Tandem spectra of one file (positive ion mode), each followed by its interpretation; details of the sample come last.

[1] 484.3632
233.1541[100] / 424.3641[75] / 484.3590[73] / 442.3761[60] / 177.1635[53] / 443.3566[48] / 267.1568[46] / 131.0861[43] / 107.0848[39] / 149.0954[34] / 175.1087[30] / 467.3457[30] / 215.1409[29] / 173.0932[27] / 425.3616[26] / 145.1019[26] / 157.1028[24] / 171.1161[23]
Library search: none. No formula scored well. Low-mass fragments fit 171.1161 C13H15+, 149.0954 C10H13O+, 107.0848 C8H11+. Eluted at 11.3 min.

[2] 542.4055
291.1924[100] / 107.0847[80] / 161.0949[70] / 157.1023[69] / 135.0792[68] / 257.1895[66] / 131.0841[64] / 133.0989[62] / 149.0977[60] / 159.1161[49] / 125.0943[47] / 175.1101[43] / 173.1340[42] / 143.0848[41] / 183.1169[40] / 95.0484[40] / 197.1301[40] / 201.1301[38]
Best ion formula, uncertain: C30H56NO7+. This scan alone may not settle the call. (p = 0.66). Eluted at 11.3 min.
Peak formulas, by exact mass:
  291.1924 C18H27O3+
  257.1895 C18H25O+
  175.1101 C12H15O+
  161.0949 C11H13O+
  159.1161 C12H15+
  143.0848 C11H11+
  135.0792 C9H11O+
  131.0841 C10H11+
  107.0847 C8H11+
  95.0484 C6H7O+

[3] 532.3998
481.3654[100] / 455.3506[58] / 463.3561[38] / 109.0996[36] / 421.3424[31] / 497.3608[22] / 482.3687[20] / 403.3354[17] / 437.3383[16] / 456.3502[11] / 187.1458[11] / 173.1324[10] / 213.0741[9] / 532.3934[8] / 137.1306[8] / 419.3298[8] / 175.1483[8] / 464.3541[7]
Ion C32H54NO5+, likely [M+NH4]+ of C32H50O5; structure open. Eluted at 11.5 min.

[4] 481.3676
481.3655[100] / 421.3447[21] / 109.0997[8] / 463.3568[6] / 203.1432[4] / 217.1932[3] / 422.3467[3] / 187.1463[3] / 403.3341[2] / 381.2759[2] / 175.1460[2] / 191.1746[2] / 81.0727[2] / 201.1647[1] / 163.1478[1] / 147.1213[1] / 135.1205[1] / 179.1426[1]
Ion formula C32H49O3+; adduct and structure open. This scan alone may not settle the call. (p = 0.93). Eluted at 11.5 min.
Peak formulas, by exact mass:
  481.3655 precursor
  421.3447 C30H45O+ (C2H4O2 lost)
  403.3341 C30H43+ (C2H6O3 lost)
  381.2759 C26H37O2+
  217.1932 C16H25+
  187.1463 C14H19+
  179.1426 C12H19O+
  175.1460 C13H19+
  163.1478 C12H19+
  109.0997 C8H13+

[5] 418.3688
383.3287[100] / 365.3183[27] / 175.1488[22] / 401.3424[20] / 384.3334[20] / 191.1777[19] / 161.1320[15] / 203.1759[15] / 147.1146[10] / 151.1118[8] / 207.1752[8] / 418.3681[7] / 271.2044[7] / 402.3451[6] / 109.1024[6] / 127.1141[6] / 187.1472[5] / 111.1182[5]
Ion C27H48NO2+, likely [M+NH4]+ of C27H44O2; structure open. Class: Steroids and steroid derivatives. This scan alone may not settle the call. (p = 0.88). Eluted at 11.5 min.
Peak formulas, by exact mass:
  418.3681 precursor
  383.3287 C27H43O+ (H2O + NH3 lost)
  365.3183 C27H41+ (2 H2O + NH3 lost)
  191.1777 C14H23+
  187.1472 C14H19+

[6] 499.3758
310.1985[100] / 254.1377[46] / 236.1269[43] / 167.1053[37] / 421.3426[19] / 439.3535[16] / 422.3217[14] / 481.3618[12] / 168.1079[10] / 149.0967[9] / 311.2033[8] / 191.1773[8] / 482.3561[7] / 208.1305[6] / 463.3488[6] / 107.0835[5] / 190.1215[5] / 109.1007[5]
Best ion formula, uncertain: C32H51O4+. This scan alone may not settle the call. Much of the strong signal is not assigned to this ion. Eluted at 11.6 min.

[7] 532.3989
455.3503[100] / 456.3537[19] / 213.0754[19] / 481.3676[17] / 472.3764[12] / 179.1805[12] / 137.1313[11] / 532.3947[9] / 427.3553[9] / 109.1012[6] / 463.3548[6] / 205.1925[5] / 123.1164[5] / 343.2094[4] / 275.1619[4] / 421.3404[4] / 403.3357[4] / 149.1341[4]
Best ion formula, uncertain: C32H54NO5+. (p = 0.89). Eluted at 11.6 min.
Peak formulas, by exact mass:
  532.3947 precursor
  472.3764 C30H50NO3+ (C2H4O2 lost)
  455.3503 C30H47O3+ (C2H7NO2 lost)
  427.3553 C29H47O2+
  275.1619 C17H23O3+
  213.0754 C10H13O5+
  137.1313 C10H17+
  123.1164 C9H15+
  109.1012 C8H13+

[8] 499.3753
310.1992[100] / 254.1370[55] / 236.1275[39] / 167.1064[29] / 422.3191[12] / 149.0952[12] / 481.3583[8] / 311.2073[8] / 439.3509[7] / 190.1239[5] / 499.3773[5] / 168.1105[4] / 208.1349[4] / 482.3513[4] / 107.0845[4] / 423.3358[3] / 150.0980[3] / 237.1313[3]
Best ion formula, uncertain: C32H51O4+. This spectrum alone may not be enough to confirm it. Much of the strong signal is not assigned to this ion. Eluted at 11.6 min.

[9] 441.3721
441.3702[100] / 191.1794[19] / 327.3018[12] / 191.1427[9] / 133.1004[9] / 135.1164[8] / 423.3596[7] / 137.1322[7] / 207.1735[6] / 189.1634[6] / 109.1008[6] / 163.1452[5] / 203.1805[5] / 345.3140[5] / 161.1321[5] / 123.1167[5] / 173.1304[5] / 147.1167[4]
Ion formula C30H49O2+; adduct and structure open. (p = 1.00). Eluted at 11.6 min.
Peak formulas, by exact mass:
  441.3702 precursor
  423.3596 C30H47O+ (H2O lost)
  345.3140 C24H41O+ (C6H8O lost)
  327.3018 C24H39+
  207.1735 C14H23O+
  191.1427 C13H19O+
  189.1634 C14H21+
  173.1304 C13H17+
  147.1167 C11H15+
  137.1322 C10H17+
  135.1164 C10H15+
  133.1004 C10H13+
  123.1167 C9H15+
  109.1008 C8H13+

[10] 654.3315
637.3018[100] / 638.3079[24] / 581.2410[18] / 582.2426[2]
Best ion formula, uncertain: C33H54NO8P2+. This spectrum alone may not be enough to confirm it. (p = 0.57). Eluted at 11.7 min.
Peak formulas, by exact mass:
  637.3018 C33H51O8P2+ (NH3 lost)
  581.2410 C29H43O8P2+ (C4H11N lost)
Ranked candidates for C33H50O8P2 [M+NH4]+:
  0.30 CC(C)(C)c1ccc(OP2(=O)OCC3(CO2)COP(=O)(Oc2ccc(C(C)(C)C)cc2C(C)(C)C)OC3)c(C(C)(C)C)c1
  0.70 other

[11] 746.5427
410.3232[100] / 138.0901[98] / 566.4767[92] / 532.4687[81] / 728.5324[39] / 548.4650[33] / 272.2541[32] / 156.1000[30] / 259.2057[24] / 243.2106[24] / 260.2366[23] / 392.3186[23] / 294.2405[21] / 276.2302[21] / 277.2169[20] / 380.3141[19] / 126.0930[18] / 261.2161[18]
Tentatively the lipid HexCer 34:2;O5 (C40H75NO11, [M+H]+). (p = 0.55). Eluted at 11.8 min.
Peak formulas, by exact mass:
  566.4767 C34H64NO5+
  548.4650 C34H62NO4+
  532.4687 C34H62NO3+
  410.3232 C24H44NO4+
  380.3141 C23H42NO3+
  294.2405 C18H32NO2+
  276.2302 C18H30NO+
  260.2366 C18H30N+
  156.1000 C8H14NO2+
  138.0901 C8H12NO+

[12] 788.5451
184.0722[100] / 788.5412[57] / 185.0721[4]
Probably PS 36:2, C42H78NO10P, as [M+H]+. (p = 0.84). Eluted at 11.9 min.
Peak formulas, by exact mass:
  788.5412 precursor
  184.0722 C5H15NO4P+

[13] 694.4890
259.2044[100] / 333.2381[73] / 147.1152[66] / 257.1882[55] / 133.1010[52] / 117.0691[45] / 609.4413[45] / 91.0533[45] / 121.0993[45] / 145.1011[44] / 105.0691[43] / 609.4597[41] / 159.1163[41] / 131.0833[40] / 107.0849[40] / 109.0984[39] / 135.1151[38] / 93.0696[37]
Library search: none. No formula scored well. Low-mass fragments fit 159.1163 C12H15+, 147.1152 C11H15+, 133.1010 C10H13+, 117.0691 C9H9+, 107.0849 C8H11+, 105.0691 C8H9+, 93.0696 C7H9+, 91.0533 C7H7+. Commonly read as 91.0533 (benzyl or tropylium), though other structures fit. Eluted at 11.9 min.

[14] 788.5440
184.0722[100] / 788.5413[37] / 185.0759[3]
Probably PS 36:2, C42H78NO10P, as [M+H]+. (p = 0.84). Eluted at 11.9 min.
Peak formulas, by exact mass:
  788.5413 precursor
  184.0722 C5H15NO4P+

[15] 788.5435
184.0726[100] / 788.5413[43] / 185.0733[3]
Probably PS 36:2, C42H78NO10P, as [M+H]+. (p = 0.85). Eluted at 11.9 min.
Peak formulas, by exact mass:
  788.5413 precursor
  184.0726 C5H15NO4P+

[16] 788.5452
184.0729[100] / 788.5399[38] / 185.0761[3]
Probably PS 36:2, C42H78NO10P, as [M+H]+. (p = 0.84). Eluted at 11.9 min.
Peak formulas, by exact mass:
  788.5399 precursor
  184.0729 C5H15NO4P+

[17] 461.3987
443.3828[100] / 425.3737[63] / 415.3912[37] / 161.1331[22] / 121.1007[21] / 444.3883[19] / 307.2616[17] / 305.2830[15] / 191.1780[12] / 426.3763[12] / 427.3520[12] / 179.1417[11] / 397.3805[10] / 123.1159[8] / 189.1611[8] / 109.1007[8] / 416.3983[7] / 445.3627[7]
Ion C30H53O3+, likely [M+H]+ of C30H52O3; structure open. (p = 0.90). Eluted at 12.0 min.
Peak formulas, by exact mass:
  425.3737 C30H49O+ (2 H2O lost)
  415.3912 C29H51O+ (CH2O2 lost)
  397.3805 C29H49+ (CH2O2 + H2O lost)
  307.2616 C20H35O2+
  305.2830 C21H37O+
  191.1780 C14H23+
  179.1417 C12H19O+
  123.1159 C9H15+
  109.1007 C8H13+

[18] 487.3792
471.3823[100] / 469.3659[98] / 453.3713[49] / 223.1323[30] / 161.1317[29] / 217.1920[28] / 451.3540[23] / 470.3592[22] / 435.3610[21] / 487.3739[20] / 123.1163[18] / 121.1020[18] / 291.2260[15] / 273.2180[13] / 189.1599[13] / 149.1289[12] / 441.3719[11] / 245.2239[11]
Ion formula C31H51O4+; adduct and structure open. Eluted at 12.0 min.

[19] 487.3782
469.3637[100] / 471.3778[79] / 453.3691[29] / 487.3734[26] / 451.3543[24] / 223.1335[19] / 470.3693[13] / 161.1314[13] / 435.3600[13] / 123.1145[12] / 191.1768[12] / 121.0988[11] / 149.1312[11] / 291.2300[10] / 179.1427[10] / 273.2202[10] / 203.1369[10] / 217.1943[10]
Ion formula C31H51O4+; adduct and structure open. Eluted at 12.0 min.

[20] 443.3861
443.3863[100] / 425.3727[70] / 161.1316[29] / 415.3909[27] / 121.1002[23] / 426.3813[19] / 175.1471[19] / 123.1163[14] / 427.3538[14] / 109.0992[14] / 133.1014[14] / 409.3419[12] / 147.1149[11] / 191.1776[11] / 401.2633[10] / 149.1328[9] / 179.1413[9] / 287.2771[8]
Ion formula C30H51O2+; adduct and structure open. (p = 0.98). Eluted at 12.0 min.
Peak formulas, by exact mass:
  443.3863 precursor
  427.3538 C29H47O2+ (CH4 lost)
  426.3813 C30H50O+•
  415.3909 C29H51O+ (CO lost)
  191.1776 C14H23+
  179.1413 C12H19O+
  175.1471 C13H19+
  147.1149 C11H15+
  123.1163 C9H15+
Ranked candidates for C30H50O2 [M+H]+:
  0.06 Betulin, C=C(C)C1CCC2(CO)CCC3(C)C(CCC4C5(C)CCC(O)C(C)(C)C5CCC43C)C12
  0.04 3-epi-glochidiol, C=C(C)C1CCC2(C)CCC3(C)C(CCC4C5(C)C(O)CC(O)C(C)(C)C5CCC43C)C12
  0.90 other

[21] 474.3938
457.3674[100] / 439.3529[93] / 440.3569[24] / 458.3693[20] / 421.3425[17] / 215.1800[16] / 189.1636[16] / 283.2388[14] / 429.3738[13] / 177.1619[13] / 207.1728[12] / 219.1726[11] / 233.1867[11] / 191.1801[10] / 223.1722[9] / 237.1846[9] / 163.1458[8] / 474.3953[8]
Best ion formula, uncertain: C30H52NO3+. This ion alone may not settle the call. Eluted at 12.1 min.

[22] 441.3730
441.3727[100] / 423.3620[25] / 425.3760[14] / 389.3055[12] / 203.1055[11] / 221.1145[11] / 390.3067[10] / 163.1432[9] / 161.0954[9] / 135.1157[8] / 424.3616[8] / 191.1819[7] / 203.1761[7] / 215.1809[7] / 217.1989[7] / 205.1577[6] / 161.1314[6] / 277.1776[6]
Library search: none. No formula scored well. Low-mass fragments fit 163.1432 C7H19N2O2+, 135.1157 C10H15+. Eluted at 12.2 min.

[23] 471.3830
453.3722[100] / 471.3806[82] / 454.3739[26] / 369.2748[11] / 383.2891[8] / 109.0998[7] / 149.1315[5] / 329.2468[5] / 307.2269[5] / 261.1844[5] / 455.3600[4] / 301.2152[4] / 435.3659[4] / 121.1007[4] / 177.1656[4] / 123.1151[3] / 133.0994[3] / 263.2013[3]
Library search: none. No formula scored well. Low-mass fragments fit 149.1315 C11H17+, 109.0998 C8H13+. Eluted at 12.2 min.

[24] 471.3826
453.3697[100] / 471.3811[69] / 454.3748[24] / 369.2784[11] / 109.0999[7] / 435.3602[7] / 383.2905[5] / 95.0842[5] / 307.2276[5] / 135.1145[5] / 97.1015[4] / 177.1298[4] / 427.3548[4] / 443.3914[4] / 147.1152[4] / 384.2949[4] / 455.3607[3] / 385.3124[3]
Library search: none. Ranked ion formulas (unconfirmed): C31H51O3+ 0.97. Top candidate: [M+H]+ of C31H50O3. Under C31H51O3+: fragment formulas: 453.3697 C31H49O2+, 435.3602 C31H47O+, 383.2905 C26H39O2+, 109.0999 C8H13+, 97.1015 C7H13+, 95.0842 C7H11+. Mass differences fit H2O to 453.3697. Eluted at 12.2 min.

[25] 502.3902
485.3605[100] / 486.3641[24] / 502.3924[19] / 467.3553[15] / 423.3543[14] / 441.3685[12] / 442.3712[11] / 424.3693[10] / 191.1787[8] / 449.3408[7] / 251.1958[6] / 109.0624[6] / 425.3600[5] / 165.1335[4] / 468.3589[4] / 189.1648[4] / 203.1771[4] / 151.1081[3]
Best ion formula, uncertain: C31H52NO4+. This scan alone may not settle the call. (p = 0.89). Eluted at 12.2 min.
Peak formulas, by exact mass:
  485.3605 C31H49O4+ (NH3 lost)
  441.3685 C30H49O2+ (CH3NO2 lost)
  425.3600 C26H49O4+ (C5H3N lost)
  191.1787 C14H23+

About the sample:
Organism or sample type: Euphorbia acanthothamnos
Instrument: maXis
Setting: botanical garden greenhouse
Material: whole plant, pooled specimens
Method: LC-MS/MS reverse phase C18, ESI positive, qTOF maXis II
Extract: ethyl acetate then acetonitrile
Title: Metabolomic profiles of 43 Euphorbia species
Tags: Euphorbia, LC-MS
Repository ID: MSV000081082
